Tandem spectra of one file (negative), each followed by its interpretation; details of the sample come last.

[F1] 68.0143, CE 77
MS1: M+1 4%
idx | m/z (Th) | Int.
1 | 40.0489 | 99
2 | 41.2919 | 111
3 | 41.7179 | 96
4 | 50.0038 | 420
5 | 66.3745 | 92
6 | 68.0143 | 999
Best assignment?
C3H2NO-; most likely C3H3NO as [M-H]-. No structure assigned. A better scan would help confirm this. Eluted at 16.4 min.
Fragment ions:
- 50.0038 C3N- loss of H2O
- 68.0143 C3H2NO- precursor

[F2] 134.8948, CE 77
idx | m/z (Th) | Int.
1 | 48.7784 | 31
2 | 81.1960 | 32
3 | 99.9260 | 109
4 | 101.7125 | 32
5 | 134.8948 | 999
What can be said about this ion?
Reads as inorganic or metal-containing ion. A better scan would help confirm this. Eluted at 16.4 min.

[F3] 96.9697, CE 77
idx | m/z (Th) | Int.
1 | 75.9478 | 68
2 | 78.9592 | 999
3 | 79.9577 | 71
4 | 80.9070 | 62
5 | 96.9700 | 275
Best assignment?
Best ion formula, uncertain: CH2ClO3-. A better scan would help confirm this. Eluted at 16.4 min.
Fragment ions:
- 78.9592 CClO2- loss of H2O
- 96.9700 CH2ClO3- precursor
Structure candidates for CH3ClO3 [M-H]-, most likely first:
- chloromethanetriol, OC(O)(O)Cl, p=21%
- other, p=79%

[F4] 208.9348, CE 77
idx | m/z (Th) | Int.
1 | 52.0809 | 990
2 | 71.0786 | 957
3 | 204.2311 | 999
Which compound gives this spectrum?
Best ion formula, uncertain: C5H3Cl2N2OS-. A better scan would help confirm this. Much of the strong signal is not assigned to this ion. Eluted at 16.5 min.

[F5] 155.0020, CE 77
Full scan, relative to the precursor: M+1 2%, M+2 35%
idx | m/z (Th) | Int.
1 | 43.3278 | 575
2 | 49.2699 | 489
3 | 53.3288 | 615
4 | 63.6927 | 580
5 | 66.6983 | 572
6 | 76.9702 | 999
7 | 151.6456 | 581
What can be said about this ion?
Ion formula C3H7O5S-; adduct and structure open. A better scan would help confirm this. Eluted at 16.5 min.

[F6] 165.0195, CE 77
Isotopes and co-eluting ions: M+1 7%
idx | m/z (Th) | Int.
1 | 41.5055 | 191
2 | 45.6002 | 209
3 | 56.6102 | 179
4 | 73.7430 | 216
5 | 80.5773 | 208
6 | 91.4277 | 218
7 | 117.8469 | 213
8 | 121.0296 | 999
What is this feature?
Ion formula C8H5O4-; adduct and structure open. A better scan would help confirm this. Much of the strong signal is not assigned to this ion. Eluted at 16.4 min.

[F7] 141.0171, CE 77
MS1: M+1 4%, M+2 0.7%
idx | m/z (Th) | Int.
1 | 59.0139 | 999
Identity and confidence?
Best ion formula, uncertain: C4H6NaO4-. Another ion of the same compound would help confirm this. Eluted at 16.5 min.
Fragment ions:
- 59.0139 C2H3O2- loss of C2H3NaO2

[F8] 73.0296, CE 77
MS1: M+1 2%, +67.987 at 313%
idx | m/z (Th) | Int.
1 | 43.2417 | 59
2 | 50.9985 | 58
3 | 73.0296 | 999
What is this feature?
Best ion formula, uncertain: C3H5O2-. A better scan would help confirm this. Eluted at 16.5 min.

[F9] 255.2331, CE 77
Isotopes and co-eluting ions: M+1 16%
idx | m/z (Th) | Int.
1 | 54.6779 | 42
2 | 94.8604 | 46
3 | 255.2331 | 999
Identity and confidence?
Ion formula C16H31O2-; adduct and structure open. A better scan would help confirm this. Eluted at 16.5 min.

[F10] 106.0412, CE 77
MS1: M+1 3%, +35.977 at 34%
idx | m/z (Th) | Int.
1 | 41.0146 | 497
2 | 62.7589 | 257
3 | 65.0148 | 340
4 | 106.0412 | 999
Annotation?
C5H4N3-; most likely C5H5N3 as [M-H]-. No structure assigned. Eluted at 16.4 min.
Fragment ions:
- 65.0148 C3HN2- loss of C2H3N
- 106.0412 C5H4N3- precursor
Structure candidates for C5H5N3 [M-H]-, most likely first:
- 5-ethynyl-1H-imidazol-2-amine, C#Cc1cnc(N)[nH]1, p=10%
- CC(CC#N)=NC#N (in silico), p=4%
- other, p=86%

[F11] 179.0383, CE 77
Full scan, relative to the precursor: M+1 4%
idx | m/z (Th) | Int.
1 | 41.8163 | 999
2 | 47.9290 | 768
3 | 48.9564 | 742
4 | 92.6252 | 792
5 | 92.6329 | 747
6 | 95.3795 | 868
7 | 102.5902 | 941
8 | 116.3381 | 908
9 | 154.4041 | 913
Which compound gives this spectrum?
Best ion formula, uncertain: C6H11O4S-. A better scan would help confirm this. Much of the strong signal is not assigned to this ion. Eluted at 16.5 min.

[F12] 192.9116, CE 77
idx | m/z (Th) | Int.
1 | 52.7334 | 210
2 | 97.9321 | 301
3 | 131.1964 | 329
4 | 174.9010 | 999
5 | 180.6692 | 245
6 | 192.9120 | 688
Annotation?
Reads as inorganic or metal-containing ion. A better scan would help confirm this. Eluted at 16.5 min.

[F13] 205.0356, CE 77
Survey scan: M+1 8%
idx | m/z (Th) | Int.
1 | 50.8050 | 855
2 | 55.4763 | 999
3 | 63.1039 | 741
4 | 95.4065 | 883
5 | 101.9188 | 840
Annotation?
Ion formula C7H9O7-; adduct and structure open. A better scan would help confirm this. Much of the strong signal is not assigned to this ion. Eluted at 16.5 min.

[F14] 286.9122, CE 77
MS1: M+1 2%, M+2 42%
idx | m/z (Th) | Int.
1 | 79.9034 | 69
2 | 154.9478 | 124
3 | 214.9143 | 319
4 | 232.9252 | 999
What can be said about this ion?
Reads as inorganic or metal-containing ion. A better scan would help confirm this. Eluted at 16.5 min.

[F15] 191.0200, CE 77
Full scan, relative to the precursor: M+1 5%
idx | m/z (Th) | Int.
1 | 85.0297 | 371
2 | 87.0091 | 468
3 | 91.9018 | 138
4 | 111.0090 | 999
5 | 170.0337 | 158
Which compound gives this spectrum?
Tentatively Citric acid, O=C(O)CC(O)(CC(=O)O)C(=O)O or a related isomer (C6H8O7, [M-H]-). Eluted at 16.4 min.
Fragment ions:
- 85.0297 C4H5O2-
- 87.0091 C3H3O3-
- 111.0090 C5H3O3- loss of CH4O4
Structure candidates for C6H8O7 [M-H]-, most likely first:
- Citric acid, O=C(O)CC(O)(CC(=O)O)C(=O)O, p=48%
- 2-(dioxiran-3-ylmethyl)-2-hydroxybutanedioic acid, O=C(O)CC(O)(CC1OO1)C(=O)O, p=9%
- Glucaro-1,4-lactone, O=C1OC(C(O)C(=O)O)C(O)C1O, p=3%
- other, p=40%

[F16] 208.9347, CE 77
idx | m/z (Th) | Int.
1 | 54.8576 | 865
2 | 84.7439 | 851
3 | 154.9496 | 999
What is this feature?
Best ion formula, uncertain: C5H3Cl2N2OS-. A better scan would help confirm this. Much of the strong signal is not assigned to this ion. Eluted at 16.4 min.

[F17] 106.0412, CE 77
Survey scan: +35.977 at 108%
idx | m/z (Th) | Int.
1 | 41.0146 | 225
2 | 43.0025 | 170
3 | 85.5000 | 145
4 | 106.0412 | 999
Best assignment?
Ion formula C5H4N3-; adduct and structure open. A better scan would help confirm this. Eluted at 16.5 min.

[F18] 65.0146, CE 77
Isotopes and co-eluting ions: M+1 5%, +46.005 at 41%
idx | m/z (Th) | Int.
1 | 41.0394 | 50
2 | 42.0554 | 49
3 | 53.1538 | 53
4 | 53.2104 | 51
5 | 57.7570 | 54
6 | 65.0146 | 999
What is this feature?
Best ion formula, uncertain: C3HN2-. A better scan would help confirm this. Eluted at 16.4 min.

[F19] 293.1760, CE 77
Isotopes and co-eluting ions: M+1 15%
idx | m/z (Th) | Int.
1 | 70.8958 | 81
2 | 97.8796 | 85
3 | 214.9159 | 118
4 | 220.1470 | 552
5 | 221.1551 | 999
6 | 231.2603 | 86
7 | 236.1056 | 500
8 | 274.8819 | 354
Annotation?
Tentative formulas, best first: C17H25O4- (score 0.85, explains 58%). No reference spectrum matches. Eluted at 16.5 min.

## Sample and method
Organism or sample type: Escherichia coli
Acquired on: Thermo Orbitrap Exploris 240
Time: 0 h
Material: bacterial cell pellet
Strain: clinical isolate
Dose: 4x MIC
Title: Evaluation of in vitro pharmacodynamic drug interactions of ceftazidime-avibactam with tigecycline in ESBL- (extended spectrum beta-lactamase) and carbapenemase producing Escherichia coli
